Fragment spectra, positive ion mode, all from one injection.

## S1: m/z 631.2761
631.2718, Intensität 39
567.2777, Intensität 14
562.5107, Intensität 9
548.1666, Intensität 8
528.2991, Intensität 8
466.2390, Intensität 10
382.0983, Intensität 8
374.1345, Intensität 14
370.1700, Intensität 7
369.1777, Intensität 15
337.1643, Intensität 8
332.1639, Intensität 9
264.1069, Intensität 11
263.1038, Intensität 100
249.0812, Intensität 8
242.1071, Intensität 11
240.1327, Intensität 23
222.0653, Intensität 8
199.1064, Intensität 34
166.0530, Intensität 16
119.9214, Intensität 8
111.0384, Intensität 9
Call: Best ion formula, uncertain: C34H39N4O8+. Estimated probability 0.54. tR 2.1 min.
Peaks:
631.2718 C34H39N4O8+ (precursor)
332.1639 C22H22NO2+
249.0812 C7H13N4O6+
240.1327 C11H18N3O3+
222.0653 C13H8N3O+
199.1064 C9H15N2O3+

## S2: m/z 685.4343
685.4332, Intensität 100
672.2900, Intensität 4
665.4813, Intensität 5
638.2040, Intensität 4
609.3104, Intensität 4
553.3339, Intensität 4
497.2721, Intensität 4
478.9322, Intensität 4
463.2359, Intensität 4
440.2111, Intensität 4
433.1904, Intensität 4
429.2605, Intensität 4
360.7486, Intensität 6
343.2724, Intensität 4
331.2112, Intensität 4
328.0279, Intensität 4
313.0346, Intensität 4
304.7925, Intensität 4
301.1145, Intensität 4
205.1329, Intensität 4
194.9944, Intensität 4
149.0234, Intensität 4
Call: Composition C42H63NaO4P+; not identified further. This ion alone may not settle the call. tR 8.3 min.

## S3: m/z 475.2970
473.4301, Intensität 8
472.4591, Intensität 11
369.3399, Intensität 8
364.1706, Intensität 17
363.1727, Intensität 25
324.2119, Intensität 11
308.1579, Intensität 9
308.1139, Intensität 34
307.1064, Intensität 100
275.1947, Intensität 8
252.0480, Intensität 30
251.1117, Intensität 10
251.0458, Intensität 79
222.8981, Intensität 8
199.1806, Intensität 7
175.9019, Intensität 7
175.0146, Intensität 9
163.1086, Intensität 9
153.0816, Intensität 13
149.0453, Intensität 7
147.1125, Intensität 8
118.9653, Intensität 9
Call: Best ion formula, uncertain: C28H44O4P+. Likely class: Organic phosphoric acids and derivatives. Estimated probability 0.69. tR 8.4 min.
Peaks:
363.1727 C20H28O4P+
307.1064 C16H20O4P+
251.0458 C12H12O4P+
175.0146 C6H8O4P+
Chance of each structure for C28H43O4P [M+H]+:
31% CC(C)(C)CC(C)(C)c1ccc(OP(=O)(O)Oc2ccc(C(C)(C)CC(C)(C)C)cc2)cc1
9% bis(4-tert-butylphenyl) 2-ethylhexyl phosphate, CCCCC(CC)COP(=O)(Oc1ccc(C(C)(C)C)cc1)Oc1ccc(C(C)(C)C)cc1
9% bis(2,4-ditert-butylphenyl) hydrogen phosphate, CC(C)(C)c1ccc(OP(=O)(O)Oc2ccc(C(C)(C)C)cc2C(C)(C)C)c(C(C)(C)C)c1
4% bis(4-octylphenyl) hydrogen phosphate, CCCCCCCCc1ccc(OP(=O)(O)Oc2ccc(CCCCCCCC)cc2)cc1
47% other

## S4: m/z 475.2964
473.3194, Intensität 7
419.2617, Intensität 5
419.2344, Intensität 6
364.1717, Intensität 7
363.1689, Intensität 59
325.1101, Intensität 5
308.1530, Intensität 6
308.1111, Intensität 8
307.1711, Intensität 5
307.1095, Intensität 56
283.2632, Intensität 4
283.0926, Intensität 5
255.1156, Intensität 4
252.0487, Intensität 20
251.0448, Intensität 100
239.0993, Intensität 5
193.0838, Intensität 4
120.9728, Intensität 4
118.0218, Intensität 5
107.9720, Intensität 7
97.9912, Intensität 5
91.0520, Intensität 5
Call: Tentatively bis(2,4-ditert-butylphenyl) hydrogen phosphate, CC(C)(C)c1ccc(OP(=O)(O)Oc2ccc(C(C)(C)C)cc2C(C)(C)C)c(C(C)(C)C)c1 (C28H43O4P, [M+H]+). Likely class: Organic phosphoric acids and derivatives. Estimated probability 0.67. tR 8.4 min.
Peaks:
419.2344 C24H36O4P+ (loss of C4H8)
363.1689 C20H28O4P+
307.1095 C16H20O4P+
251.0448 C12H12O4P+
Chance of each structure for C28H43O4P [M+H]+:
67% bis(2,4-ditert-butylphenyl) hydrogen phosphate, CC(C)(C)c1ccc(OP(=O)(O)Oc2ccc(C(C)(C)C)cc2C(C)(C)C)c(C(C)(C)C)c1
33% other

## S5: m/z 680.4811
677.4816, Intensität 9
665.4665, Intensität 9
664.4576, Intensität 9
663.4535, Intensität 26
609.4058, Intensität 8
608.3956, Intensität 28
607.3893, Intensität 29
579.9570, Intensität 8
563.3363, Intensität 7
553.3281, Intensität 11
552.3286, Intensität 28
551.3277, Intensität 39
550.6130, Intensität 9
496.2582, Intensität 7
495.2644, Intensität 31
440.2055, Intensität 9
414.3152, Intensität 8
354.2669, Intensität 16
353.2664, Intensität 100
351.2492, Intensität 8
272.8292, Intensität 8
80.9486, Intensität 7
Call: Best ion formula, uncertain: C42H67NO4P+. Estimated probability 0.58. tR 8.4 min.
Peaks:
663.4535 C42H64O4P+ (loss of NH3)
609.4058 C38H58O4P+ (loss of C4H9N)
607.3893 C38H56O4P+ (loss of C4H11N)
551.3277 C34H48O4P+
496.2582 C29H39NO4P+
495.2644 C30H40O4P+

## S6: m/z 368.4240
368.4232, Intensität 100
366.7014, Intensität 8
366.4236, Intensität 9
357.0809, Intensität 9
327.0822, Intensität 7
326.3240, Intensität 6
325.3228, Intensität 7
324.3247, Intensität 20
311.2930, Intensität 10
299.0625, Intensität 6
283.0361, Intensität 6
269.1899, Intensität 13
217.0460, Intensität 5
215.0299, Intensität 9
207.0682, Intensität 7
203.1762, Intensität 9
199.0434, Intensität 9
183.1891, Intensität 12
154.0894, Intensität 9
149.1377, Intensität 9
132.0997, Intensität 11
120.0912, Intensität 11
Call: Best ion formula, uncertain: C25H54N+. This scan alone may not settle the call. tR 8.9 min.

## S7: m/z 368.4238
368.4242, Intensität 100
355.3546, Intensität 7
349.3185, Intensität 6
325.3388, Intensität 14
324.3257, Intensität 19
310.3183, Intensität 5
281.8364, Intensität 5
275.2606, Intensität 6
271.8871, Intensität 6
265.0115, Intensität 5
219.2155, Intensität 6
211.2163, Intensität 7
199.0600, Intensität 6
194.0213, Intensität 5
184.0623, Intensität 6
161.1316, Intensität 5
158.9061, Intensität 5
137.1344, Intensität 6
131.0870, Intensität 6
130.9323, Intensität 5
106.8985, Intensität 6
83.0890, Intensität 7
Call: Best ion formula, uncertain: C25H54N+. This scan alone may not settle the call. tR 8.9 min.

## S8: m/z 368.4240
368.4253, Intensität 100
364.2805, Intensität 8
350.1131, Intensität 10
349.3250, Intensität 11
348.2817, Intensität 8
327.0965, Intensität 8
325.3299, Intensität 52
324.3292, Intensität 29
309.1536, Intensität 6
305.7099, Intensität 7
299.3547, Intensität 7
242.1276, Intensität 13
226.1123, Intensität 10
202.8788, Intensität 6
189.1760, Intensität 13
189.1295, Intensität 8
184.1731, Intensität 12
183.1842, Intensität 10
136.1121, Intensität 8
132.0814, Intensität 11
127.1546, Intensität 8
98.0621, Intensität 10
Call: Best ion formula, uncertain: C25H54N+. This scan alone may not settle the call. Much of the strong signal is not assigned to this ion. tR 9.1 min.

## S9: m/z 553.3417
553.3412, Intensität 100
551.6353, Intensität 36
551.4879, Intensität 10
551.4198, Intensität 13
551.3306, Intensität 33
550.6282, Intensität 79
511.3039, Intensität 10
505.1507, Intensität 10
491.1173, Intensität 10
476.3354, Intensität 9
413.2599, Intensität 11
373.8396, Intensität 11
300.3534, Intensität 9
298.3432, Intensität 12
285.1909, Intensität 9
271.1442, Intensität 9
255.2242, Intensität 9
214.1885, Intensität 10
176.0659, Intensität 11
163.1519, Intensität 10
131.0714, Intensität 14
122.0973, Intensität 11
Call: By mass alone: 122.0973 C8H12N+. No confident formula. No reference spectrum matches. tR 9.9 min.

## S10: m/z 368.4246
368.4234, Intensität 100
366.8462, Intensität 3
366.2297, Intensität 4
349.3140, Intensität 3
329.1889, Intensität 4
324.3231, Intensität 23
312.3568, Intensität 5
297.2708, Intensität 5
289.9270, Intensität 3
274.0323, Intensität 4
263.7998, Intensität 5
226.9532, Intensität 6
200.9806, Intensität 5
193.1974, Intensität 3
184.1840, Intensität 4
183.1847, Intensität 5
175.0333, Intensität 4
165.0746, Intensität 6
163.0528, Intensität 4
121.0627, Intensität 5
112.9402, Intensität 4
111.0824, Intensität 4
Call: Best ion formula, uncertain: C25H54N+. tR 11.7 min.

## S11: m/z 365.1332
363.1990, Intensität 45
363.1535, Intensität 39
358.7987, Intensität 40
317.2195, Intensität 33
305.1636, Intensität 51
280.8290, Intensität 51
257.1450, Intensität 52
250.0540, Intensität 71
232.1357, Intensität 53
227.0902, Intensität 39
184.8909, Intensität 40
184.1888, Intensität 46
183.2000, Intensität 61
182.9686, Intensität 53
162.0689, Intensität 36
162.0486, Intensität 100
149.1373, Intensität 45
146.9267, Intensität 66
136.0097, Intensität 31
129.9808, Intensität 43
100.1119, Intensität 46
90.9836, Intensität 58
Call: Best ion formula, uncertain: C20H22NaO5+. This scan alone may not settle the call. Much of the strong signal is not assigned to this ion. tR 11.8 min.

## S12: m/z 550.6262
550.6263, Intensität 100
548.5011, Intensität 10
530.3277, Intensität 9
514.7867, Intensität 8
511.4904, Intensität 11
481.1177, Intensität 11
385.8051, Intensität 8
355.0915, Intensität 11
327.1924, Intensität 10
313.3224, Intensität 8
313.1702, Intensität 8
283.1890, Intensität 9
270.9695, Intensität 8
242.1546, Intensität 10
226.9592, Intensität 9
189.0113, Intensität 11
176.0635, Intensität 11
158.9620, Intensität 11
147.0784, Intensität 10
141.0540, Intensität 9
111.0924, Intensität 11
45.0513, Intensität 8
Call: Best ion formula, uncertain: C38H80N+. This scan alone may not settle the call. tR 11.9 min.

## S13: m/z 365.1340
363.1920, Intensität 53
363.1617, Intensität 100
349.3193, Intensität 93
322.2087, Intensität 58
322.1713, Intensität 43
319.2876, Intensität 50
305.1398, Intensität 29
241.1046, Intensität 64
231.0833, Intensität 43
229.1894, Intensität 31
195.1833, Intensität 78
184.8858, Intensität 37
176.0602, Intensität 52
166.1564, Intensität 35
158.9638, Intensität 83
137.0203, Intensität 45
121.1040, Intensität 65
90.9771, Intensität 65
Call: Best ion formula, uncertain: C20H22NaO5+. This scan alone may not settle the call. Much of the strong signal is not assigned to this ion. tR 12.0 min.

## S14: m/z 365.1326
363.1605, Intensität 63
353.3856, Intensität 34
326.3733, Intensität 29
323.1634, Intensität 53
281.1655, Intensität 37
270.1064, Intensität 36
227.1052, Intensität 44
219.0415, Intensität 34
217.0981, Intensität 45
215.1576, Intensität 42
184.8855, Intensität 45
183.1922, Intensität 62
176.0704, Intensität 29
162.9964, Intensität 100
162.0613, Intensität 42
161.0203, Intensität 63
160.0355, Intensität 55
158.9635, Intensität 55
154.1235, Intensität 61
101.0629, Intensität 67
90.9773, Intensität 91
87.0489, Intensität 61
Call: Best ion formula, uncertain: C20H22NaO5+. This scan alone may not settle the call. Much of the strong signal is not assigned to this ion. tR 12.0 min.

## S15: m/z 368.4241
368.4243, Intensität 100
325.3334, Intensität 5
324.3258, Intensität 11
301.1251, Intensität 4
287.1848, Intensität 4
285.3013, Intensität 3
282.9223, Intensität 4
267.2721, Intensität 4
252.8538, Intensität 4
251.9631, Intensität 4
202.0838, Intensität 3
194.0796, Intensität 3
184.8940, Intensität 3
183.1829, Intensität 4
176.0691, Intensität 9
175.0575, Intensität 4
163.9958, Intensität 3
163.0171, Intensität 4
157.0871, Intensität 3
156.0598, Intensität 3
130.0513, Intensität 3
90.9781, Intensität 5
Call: Best ion formula, uncertain: C25H54N+. This scan alone may not settle the call. tR 12.2 min.

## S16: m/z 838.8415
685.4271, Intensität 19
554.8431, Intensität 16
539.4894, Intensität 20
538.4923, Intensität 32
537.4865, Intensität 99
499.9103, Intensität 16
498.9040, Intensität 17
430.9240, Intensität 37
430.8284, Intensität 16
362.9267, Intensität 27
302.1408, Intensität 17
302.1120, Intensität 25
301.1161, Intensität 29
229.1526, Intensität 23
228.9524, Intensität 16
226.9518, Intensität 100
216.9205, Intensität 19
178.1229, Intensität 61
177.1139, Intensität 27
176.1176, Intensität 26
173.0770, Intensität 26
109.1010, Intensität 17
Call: Reads as salt cluster ion (C12H12O24Na13+). This scan alone may not settle the call. Estimated probability 0.68. tR 13.2 min.

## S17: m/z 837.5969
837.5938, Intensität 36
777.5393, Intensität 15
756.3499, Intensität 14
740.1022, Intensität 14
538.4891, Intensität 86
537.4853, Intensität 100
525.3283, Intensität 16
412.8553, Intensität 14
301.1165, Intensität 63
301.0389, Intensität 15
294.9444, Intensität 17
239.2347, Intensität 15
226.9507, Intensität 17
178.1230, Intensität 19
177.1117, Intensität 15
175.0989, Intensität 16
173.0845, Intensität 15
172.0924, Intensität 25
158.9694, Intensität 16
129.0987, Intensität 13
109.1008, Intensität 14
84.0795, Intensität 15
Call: By mass alone: 109.1008 C8H13+, 84.0795 C5H10N+. No confident formula. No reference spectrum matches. tR 13.3 min.

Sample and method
Organism listed for the study: Homo sapiens
Mass spectrometer: maXis
Preparation in this study: Isolates grown on Todd Hewitt agar plates, extracted and analyzed by LC-MS on a maXis qTOF.
Study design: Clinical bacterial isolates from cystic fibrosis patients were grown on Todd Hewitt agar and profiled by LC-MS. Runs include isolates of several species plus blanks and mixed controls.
Medium: Todd Hewitt agar
Material: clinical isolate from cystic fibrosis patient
Dataset: CF Strains Todd Hewitt Agar
Tags: Cystic fibrosis, bacterial isolates
